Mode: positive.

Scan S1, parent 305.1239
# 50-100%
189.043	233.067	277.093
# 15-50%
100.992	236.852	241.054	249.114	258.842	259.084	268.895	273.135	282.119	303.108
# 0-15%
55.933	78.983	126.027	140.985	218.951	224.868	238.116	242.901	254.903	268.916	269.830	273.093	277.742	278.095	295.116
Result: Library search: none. Candidate ion formulas, none certain: C14H17N4O4+ (41% of fragment height). Losses from the precursor: C2H4 to 277.093. Eluted at 8.8 min.

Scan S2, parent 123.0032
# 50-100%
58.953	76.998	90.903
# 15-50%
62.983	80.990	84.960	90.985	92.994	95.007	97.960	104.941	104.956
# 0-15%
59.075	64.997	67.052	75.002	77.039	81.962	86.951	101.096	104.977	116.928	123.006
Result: Reads as inorganic or metal-containing ion. A better scan would help confirm this. Eluted at 8.8 min.

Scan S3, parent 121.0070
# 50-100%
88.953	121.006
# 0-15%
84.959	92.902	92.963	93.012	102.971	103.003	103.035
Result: Reads as inorganic or metal-containing ion. Eluted at 8.9 min.

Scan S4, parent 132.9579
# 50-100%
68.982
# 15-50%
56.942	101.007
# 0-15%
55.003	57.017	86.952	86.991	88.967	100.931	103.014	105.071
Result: Reads as inorganic or metal-containing ion. Eluted at 8.5 min.

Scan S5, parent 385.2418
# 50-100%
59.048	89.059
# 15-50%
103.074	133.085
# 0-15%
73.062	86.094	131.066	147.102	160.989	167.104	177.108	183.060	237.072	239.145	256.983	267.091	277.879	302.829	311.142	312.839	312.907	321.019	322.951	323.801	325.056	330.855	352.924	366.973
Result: Tentatively COCCOCCOCCOCCOCCOCCOCCOCCO (C17H36O9, [M+H]+). A better scan would help confirm this. Eluted at 8.6 min.
Ranked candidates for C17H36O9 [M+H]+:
  COCCOCCOCCOCCOCCOCCOCCOCCO: 0.65
  not listed: 0.35
Peak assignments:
  147.102: C7H15O3+
  133.085: C6H13O3+
  103.074: C5H11O2+
  89.059: C4H9O2+
  59.048: C3H7O+

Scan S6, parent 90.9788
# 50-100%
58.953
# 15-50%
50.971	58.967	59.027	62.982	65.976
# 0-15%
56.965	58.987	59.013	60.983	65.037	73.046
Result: Reads as inorganic or metal-containing ion. Eluted at 8.8 min.

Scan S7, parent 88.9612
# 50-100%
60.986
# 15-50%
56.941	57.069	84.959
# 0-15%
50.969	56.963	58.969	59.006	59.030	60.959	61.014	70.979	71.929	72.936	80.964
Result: Reads as inorganic or metal-containing ion. Eluted at 8.8 min.

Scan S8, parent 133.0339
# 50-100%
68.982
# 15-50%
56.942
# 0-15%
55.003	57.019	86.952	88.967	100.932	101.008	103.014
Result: Reads as magnesium adduct ion (MgC3H9O4+). Eluted at 8.7 min.

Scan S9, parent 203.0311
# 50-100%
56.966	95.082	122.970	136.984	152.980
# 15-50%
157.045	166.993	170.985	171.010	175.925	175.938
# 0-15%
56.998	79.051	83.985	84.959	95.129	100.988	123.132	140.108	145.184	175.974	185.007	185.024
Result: Reads as inorganic or metal-containing ion. A better scan would help confirm this. Eluted at 8.8 min.

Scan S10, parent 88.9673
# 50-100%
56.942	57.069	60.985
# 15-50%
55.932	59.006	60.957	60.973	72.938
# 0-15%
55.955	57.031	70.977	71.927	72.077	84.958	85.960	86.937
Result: Reads as inorganic or metal-containing ion. Eluted at 8.6 min.

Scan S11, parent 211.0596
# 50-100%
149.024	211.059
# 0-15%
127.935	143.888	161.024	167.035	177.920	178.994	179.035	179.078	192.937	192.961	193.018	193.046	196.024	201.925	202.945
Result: C10H11O5+; most likely C10H10O5 as [M+H]+. No structure assigned. Eluted at 8.7 min.
Ranked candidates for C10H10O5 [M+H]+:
  4-[(2-hydroxyethoxy)carbonyl]benzoic acid, O=C(O)c1ccc(C(=O)OCCO)cc1: 0.19
  O=C(O)c1ccccc1C(=O)OCCO: 0.04
  3-(2-hydroxyethoxycarbonyl)benzoic acid, O=C(O)c1cccc(C(=O)OCCO)c1: 0.04
  not listed: 0.73
Peak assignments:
  211.059: C10H11O5+ precursor
  161.024: C9H5O3+ (loss of CH6O2)
  149.024: C8H5O3+ (loss of C2H6O2)

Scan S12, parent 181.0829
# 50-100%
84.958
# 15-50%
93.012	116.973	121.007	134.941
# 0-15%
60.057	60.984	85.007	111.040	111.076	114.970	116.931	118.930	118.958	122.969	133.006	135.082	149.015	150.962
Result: Ion formula probably C8H14NaO3+. Another ion of the same compound would help confirm this. Some main peaks are unassigned, so the spectrum may be mixed. Eluted at 8.9 min.

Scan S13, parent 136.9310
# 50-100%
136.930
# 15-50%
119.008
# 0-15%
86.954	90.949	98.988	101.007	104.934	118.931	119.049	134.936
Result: Reads as inorganic or metal-containing ion. A better scan would help confirm this. Eluted at 8.6 min.

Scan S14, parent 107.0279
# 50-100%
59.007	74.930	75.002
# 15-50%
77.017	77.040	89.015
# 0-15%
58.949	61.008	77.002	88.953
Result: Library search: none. No confident formula. Losses from the precursor: CH2O to 77.017, CH4O to 75.002. Eluted at 8.9 min.

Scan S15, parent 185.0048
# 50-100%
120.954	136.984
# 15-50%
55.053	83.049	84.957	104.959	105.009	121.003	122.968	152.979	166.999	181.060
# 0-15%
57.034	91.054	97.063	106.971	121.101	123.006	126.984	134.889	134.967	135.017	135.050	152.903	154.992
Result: Reads as inorganic or metal-containing ion. Eluted at 8.7 min.

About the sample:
Species: Mus musculus
Instrument: 6545 Q-TOF LC/MS
Preparation in this study: BALF extracted with chloroform-methanol-water (1:3:1); Agilent 6545 Q-TOF, Poroshell 120 SB-C18 reversed-phase column, positive ESI mode, MS1 threshold 1E4, MS2 1E3.
Study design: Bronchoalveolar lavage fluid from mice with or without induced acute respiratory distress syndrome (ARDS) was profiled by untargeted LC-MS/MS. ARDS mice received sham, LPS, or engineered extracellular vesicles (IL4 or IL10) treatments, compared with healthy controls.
Material: bronchoalveolar lavage fluid
Extract: chloroform-methanol-water (1:3:1)
Treatment: no ARDS, untreated
Latitude and longitude as deposited: 40.00 N, 83.02 W
Health: healthy
Data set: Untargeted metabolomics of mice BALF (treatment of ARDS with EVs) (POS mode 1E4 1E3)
